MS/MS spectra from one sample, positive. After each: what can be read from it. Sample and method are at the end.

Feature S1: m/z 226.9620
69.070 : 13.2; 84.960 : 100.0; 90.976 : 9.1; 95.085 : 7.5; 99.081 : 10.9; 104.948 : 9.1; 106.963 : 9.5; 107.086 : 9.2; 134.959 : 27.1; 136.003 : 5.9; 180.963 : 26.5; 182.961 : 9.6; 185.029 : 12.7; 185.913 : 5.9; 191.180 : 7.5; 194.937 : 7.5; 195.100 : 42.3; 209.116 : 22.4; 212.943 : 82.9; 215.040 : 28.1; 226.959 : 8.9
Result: No formula scored well. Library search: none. The spectrum may be mixed. It comes off at 881 s. Energy setting: 32.

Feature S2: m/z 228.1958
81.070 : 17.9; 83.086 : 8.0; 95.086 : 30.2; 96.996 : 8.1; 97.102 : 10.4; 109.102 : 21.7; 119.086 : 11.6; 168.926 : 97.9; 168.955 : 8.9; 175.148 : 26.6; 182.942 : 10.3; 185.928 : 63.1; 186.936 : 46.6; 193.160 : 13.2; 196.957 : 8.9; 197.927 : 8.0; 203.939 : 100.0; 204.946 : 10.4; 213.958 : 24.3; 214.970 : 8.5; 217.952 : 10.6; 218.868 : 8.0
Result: Tentative composition C13H26NO2+. This spectrum alone may not be enough to confirm it. Much of the strong signal is not assigned to this ion. The spectrum may be mixed. It comes off at 881 s. Energy setting: 32.

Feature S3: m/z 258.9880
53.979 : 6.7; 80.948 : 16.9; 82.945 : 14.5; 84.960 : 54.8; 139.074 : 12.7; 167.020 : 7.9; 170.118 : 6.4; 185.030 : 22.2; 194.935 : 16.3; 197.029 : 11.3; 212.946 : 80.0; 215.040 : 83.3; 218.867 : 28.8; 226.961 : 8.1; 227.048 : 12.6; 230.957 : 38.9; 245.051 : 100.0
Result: Reads as inorganic or metal-containing ion. The spectrum may be mixed. It comes off at 881 s. Energy setting: 32.

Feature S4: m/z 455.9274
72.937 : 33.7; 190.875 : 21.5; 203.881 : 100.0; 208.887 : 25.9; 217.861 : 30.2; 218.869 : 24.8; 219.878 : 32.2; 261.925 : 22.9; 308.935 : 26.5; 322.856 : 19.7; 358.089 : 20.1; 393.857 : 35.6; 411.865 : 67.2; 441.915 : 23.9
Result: Reads as inorganic or metal-containing ion. It comes off at 881 s. Energy setting: 32.

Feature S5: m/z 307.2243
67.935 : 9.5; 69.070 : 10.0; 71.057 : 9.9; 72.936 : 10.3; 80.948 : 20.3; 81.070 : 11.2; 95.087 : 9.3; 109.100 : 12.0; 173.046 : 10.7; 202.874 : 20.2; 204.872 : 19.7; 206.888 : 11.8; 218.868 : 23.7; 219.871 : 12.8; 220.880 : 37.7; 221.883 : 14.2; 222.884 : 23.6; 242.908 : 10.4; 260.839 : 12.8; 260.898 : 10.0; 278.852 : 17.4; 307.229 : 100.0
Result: Low-mass fragments fit 81.070 C6H9+, 69.070 C5H9+. No formula scored well. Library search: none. The spectrum may be mixed. It comes off at 881 s. Energy setting: 32.

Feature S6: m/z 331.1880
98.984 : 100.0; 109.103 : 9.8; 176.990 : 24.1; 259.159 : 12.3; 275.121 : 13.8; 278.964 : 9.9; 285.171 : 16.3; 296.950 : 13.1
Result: Tentative composition C18H28NaO4+. This scan alone may not settle the call. The spectrum may be mixed. It comes off at 881 s. Energy setting: 32.

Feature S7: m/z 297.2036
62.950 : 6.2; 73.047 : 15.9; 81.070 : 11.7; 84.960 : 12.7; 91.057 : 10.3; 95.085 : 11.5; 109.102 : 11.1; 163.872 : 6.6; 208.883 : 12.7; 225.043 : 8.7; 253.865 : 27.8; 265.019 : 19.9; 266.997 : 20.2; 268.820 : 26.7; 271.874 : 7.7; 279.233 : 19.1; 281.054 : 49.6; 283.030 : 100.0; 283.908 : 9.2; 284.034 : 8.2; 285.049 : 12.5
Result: Reads as siloxane background ion. This scan alone may not settle the call. The spectrum may be mixed. It comes off at 881 s. Energy setting: 32.

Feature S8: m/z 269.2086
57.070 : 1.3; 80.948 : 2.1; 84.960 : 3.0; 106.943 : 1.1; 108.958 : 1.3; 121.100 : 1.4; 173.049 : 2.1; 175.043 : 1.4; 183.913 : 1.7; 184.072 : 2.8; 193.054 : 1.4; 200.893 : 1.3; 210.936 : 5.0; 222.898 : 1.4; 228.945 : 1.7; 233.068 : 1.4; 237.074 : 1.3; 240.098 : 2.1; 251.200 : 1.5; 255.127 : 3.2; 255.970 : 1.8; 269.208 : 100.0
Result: Low-mass fragments fit 57.070 C4H9+. No formula scored well. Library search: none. It comes off at 881 s. Energy setting: 32.

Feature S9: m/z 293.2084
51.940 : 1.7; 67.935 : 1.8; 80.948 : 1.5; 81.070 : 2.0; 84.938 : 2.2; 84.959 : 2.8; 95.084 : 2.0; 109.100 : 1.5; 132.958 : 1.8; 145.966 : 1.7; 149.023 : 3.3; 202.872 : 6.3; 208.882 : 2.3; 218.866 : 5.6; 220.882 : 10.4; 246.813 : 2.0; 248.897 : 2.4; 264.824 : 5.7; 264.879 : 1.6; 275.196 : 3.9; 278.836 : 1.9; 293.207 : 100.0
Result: Reads as inorganic or metal-containing ion. It comes off at 882 s. Energy setting: 32.

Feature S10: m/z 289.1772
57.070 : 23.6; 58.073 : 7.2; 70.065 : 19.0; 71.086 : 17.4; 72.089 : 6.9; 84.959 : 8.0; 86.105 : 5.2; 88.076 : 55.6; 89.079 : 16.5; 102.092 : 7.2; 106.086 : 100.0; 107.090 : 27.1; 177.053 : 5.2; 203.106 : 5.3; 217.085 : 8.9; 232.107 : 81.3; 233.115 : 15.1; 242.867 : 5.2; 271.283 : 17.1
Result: Low-mass fragments fit 106.086 C4H12NO2+, 102.092 C5H12NO+, 88.076 C4H10NO+, 71.086 C5H11+, 70.065 C4H8N+, 57.070 C4H9+. No formula scored well. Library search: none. The spectrum may be mixed. It comes off at 882 s. Energy setting: 32.

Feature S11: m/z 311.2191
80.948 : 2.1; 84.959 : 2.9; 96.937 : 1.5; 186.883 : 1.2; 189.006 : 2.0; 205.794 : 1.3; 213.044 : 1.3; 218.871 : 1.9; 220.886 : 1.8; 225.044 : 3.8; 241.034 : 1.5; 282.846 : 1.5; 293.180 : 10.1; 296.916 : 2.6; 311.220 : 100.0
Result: Tentative composition C16H32NaO4+. This scan alone may not settle the call. It comes off at 882 s. Energy setting: 32.

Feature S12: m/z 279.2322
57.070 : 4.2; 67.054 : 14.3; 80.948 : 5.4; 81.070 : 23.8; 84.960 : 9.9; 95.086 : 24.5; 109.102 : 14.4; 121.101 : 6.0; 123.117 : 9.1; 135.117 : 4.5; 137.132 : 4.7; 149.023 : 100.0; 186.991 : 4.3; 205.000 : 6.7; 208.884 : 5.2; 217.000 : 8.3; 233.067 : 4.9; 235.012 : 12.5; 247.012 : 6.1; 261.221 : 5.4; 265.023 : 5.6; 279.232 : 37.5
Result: Composition C18H31O2+; not identified further. This scan alone may not settle the call. The spectrum may be mixed. It comes off at 882 s. Energy setting: 32.

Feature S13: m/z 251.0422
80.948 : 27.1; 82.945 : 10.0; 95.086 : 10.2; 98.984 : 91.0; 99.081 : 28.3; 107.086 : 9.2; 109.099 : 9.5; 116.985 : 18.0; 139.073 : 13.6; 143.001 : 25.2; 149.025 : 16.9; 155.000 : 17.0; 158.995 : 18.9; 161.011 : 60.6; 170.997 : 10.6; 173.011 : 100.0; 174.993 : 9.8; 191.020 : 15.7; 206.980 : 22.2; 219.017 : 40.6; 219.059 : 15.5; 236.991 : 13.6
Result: Reads as metal adduct ion. The spectrum may be mixed. It comes off at 882 s. Energy setting: 32.

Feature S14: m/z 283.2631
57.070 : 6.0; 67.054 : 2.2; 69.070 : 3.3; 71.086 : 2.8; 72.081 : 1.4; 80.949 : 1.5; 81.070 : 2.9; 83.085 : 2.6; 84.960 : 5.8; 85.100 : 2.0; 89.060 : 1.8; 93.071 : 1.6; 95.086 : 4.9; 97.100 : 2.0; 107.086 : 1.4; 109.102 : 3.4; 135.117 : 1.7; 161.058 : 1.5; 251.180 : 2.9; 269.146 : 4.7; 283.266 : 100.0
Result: Low-mass fragments fit 95.086 C7H11+, 89.060 C4H9O2+, 83.085 C6H11+, 81.070 C6H9+, 72.081 C4H10N+, 71.086 C5H11+, 69.070 C5H9+, 67.054 C5H7+, 57.070 C4H9+. No formula scored well. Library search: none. The spectrum may be mixed. It comes off at 883 s. Energy setting: 32.

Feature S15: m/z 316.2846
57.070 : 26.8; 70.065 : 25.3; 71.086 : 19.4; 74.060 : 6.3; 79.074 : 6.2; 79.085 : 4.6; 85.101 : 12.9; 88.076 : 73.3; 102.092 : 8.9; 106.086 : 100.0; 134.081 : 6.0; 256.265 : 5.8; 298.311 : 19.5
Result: Likely formula C18H37NO3 ([M+H]+, ion C18H38NO3+). The spectrum may be mixed. It comes off at 883 s. Energy setting: 32.
Peak assignments: 57.070 C4H9+; 70.065 C4H8N+; 71.086 C5H11+; 74.060 C3H8NO+; 85.101 C6H13+; 88.076 C4H10NO+; 102.092 C5H12NO+; 106.086 C4H12NO2+; 134.081 C5H12NO3+
Structure candidates for C18H37NO3 [M+H]+, most likely first: N,N-bis(2-hydroxyethyl)tetradecanamide, CCCCCCCCCCCCCC(=O)N(CCO)CCO, p=25%; none of these, p=75%

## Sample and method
Organism or sample type: Homo sapiens
Acquired on: Thermo Q Exactive HF-X Orbitrap
Preparation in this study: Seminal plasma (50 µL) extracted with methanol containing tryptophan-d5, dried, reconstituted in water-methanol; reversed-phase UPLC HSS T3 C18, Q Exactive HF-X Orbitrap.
Sample: run type: standard; material: NIST SRM 1950 blood plasma; chromatography: Reversed phase; Acquity UPLC HSS T3 C18 (100 x 2.1mm, 1.8um)
Study: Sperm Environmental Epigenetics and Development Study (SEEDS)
